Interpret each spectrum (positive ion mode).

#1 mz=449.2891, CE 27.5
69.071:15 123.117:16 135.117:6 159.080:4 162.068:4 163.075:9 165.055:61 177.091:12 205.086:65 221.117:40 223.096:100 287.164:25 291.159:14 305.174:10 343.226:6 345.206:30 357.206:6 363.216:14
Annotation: Ion C26H41O6+, likely [M+H]+ of C26H40O6; structure open. Estimated probability 0.82.

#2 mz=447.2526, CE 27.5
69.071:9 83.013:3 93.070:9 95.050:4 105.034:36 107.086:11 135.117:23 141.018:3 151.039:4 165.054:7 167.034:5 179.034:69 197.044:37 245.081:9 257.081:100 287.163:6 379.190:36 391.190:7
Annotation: Mass differences fit C5H8 to 379.190. Small ions: 135.117 C10H15+, 107.086 C8H11+, 93.070 C7H9+, 69.071 C5H9+.

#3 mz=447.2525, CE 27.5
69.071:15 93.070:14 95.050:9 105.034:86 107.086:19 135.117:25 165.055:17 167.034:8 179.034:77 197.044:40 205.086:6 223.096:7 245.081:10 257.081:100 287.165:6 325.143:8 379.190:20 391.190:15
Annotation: Mass differences fit C4H8 to 391.190, C5H8 to 379.190. Candidate ion formulas, none certain: C29H35O4+, score 0.83. Under C29H35O4+: fragments: 257.081 C15H13O4+, 179.034 C9H7O4+, 135.117 C10H15+, 105.034 C7H5O+.

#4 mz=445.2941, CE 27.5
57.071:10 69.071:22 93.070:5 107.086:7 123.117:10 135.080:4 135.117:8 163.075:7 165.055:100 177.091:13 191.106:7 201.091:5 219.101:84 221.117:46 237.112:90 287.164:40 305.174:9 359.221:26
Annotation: Tentatively C=C(C)C1CCC(C)(O)C1CC1=C(O)C(C)(CC=C(C)C)C(=O)C(C(=O)C(C)CC)=C1O or a related isomer (C27H40O5, [M+H]+). Estimated probability 0.51.
Ranked candidates for C27H40O5 [M+H]+: C=C(C)C1CCC(C)(O)C1CC1=C(O)C(C)(CC=C(C)C)C(=O)C(C(=O)C(C)CC)=C1O 20% | CCC(C)C(=O)C1=C(O)C2=C(OC(C)(C)C3CCC(C)(O)C3C2)C(C)(CC=C(C)C)C1=O 10% | CCC(C)C(=O)C1=C(O)C(C)=C2OC(C(C)(O)CCC=C(C)C)CC2(CC=C(C)C)C1=O 4% | C=C(C)C1CCC(C)(O)C1CC1=C(O)C(C)(CC=C(C)C)C(=O)C(C(=O)CC(C)C)=C1O 4% | none of these 62%

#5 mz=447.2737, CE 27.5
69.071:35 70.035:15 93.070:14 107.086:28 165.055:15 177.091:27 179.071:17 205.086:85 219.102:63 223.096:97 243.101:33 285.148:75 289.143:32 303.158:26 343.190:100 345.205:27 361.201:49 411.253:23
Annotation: Mass differences fit 2 H2O to 411.253. Tentative composition C26H39O6+. Estimated probability 0.83.

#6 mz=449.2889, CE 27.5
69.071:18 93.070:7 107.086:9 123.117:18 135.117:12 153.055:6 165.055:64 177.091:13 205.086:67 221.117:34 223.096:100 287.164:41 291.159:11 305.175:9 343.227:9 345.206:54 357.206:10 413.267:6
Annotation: Ion C26H41O6+, likely [M+H]+ of C26H40O6; structure open. Estimated probability 0.82.

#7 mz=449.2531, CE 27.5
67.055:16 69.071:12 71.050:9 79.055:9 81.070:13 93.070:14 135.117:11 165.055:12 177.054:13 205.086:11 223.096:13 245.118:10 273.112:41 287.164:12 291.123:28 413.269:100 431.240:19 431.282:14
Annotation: Assigned ions: 291.123 C16H19O5+, 273.112 C16H17O4+, 93.070 C7H9+, 67.055 C5H7+. Tentative composition C25H37O7+. Estimated probability 0.83.

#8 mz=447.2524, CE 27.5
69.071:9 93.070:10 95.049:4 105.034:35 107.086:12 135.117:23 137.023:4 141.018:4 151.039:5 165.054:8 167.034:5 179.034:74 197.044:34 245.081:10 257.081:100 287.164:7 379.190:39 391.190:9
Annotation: Mass differences fit C5H8 to 379.190. Small ions: 135.117 C10H15+, 107.086 C8H11+, 93.070 C7H9+, 69.071 C5H9+. Candidate ion formulas, none certain: C29H35O4+, score 0.82; C21H39N2O6S+, score 0.09.

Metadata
Organism listed for the study: Hypericum longistylum
MS platform: Q Exactive
Title: Reference metabolome of Hypericum longistylum, several tissues, redundant spectra removed
